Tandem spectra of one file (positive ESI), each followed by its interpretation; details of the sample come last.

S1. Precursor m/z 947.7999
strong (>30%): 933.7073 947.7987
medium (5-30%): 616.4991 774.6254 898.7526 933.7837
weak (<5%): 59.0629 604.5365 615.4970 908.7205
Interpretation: The ion is C57H107N2O8+. Another ion of the same compound would help confirm this. Elutes at 8.9 min.

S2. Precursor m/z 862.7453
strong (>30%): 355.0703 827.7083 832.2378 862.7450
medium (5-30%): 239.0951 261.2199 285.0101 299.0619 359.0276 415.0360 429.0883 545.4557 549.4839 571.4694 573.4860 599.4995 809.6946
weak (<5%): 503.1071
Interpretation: Ion formula probably C53H100NO7+. The call may need more than this one scan. Elutes at 9.0 min.

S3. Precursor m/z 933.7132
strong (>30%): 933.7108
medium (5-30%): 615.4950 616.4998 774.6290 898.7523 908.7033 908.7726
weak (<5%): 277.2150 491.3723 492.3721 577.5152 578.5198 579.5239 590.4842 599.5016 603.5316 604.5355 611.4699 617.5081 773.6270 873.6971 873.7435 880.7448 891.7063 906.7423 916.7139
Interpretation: Ion formula probably C57H98NaO8+. Elutes at 8.9 min.
Fragment ions: 611.4699: C39H63O5+; 617.5081: C37H70NaO5+; 933.7108: C57H98NaO8+ (precursor)

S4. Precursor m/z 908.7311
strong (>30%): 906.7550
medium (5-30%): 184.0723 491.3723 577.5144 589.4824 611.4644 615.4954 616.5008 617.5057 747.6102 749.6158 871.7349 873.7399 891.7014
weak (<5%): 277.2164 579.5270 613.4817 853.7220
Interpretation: The ion is C55H99NNaO7+. Another ion of the same compound would help confirm this. Estimated probability 0.95. Elutes at 8.9 min.
Fragment ions: 184.0723: C10H11NNaO+; 277.2164: C18H29O2+; 577.5144: C35H70NaO4+; 871.7349: C55H99O7+ (loss of NNa); 891.7014: C55H96NaO7+ (loss of NH3)

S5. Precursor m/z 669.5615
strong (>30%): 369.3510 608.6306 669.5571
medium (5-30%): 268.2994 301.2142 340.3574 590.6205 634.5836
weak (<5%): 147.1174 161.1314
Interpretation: Ion formula probably C47H73O2+. Elutes at 9.0 min.

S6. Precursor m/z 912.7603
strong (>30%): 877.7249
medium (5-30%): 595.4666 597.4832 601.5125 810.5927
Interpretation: Ion formula probably C57H102NO7+. Elutes at 8.9 min.
Fragment ions: 877.7249: C57H97O6+ (loss of H2O + NH3)

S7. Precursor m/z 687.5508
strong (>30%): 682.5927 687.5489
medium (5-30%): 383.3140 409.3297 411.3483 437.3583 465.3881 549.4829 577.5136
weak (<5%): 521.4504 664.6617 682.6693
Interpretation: The ion is C41H76NaO6+. Class: Glycerolipids. Estimated probability 0.92. Elutes at 8.9 min.
Fragment ions: 411.3483: C25H47O4+; 437.3583: C25H50NaO4+; 465.3881: C27H54NaO4+; 521.4504: C31H62NaO4+ (loss of C10H14O2); 549.4829: C33H66NaO4+ (loss of C8H10O2); 577.5136: C35H70NaO4+ (loss of C6H6O2); 687.5489: C41H76NaO6+ (precursor)

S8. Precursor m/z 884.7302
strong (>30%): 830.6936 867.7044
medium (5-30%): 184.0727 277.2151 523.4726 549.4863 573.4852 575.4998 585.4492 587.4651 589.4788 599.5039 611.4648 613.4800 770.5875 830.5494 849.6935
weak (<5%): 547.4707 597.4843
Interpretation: Ion C55H98NO7+, likely [M+NH4]+ of C55H94O7; structure open. Class: Glycerolipids. Estimated probability 0.94. Elutes at 9.0 min.
Fragment ions: 184.0727: C9H12O4+•; 277.2151: C18H29O2+; 523.4726: C33H63O4+; 547.4707: C35H63O4+; 549.4863: C35H65O4+; 573.4852: C37H65O4+; 575.4998: C37H67O4+; 585.4492: C37H61O5+; 587.4651: C37H63O5+; 589.4788: C37H65O5+; 597.4843: C39H65O4+; 599.5039: C39H67O4+; 611.4648: C39H63O5+; 613.4800: C39H65O5+; 770.5875: C47H80NO7+ (loss of C8H18); 830.6936: C52H94O7+•; 849.6935: C55H93O6+ (loss of H2O + NH3); 867.7044: C55H95O7+ (loss of NH3)

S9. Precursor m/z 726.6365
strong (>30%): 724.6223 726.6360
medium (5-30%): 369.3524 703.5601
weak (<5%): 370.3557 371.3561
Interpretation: Ion formula probably C47H84NO4+. Elutes at 8.8 min.

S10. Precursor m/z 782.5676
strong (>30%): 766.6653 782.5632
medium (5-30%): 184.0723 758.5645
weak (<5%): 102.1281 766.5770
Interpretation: Ion formula probably C42H82NNaO8P+. Another ion of the same compound would help confirm this. Elutes at 8.8 min.

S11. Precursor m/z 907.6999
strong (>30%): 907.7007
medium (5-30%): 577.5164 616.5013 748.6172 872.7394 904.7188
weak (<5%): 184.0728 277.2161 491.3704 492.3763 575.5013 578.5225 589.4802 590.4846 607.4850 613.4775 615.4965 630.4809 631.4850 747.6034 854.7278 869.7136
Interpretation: The ion is C55H96NaO8+. Another ion of the same compound would help confirm this. Elutes at 8.8 min.

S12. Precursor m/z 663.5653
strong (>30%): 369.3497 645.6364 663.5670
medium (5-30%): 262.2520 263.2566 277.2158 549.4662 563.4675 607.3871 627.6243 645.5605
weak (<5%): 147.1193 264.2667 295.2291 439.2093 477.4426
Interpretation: Ion formula probably C45H75O3+. The call may need more than this one scan. Elutes at 8.8 min.

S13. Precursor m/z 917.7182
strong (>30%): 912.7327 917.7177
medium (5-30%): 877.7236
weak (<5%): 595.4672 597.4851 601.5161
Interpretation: The ion is C57H98NaO7+. Another ion of the same compound would help confirm this. Elutes at 9.0 min.

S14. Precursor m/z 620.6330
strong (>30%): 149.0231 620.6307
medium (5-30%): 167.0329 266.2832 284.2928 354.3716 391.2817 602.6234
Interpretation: Ion C41H82NO2+, likely [M+H]+ of C41H81NO2; structure open. Elutes at 8.9 min.

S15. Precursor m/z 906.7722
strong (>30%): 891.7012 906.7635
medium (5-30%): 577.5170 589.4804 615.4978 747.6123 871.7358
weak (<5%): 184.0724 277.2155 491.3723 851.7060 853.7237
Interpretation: Precursor loses H2O + NH3 to 871.7358. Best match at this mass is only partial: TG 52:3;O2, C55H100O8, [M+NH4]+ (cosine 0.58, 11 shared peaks). Elutes at 8.9 min.

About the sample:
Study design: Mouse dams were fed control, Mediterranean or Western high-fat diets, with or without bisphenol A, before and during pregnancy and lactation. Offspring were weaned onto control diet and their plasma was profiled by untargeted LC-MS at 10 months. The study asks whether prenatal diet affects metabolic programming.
Sample: run type: pooled QC
Dataset: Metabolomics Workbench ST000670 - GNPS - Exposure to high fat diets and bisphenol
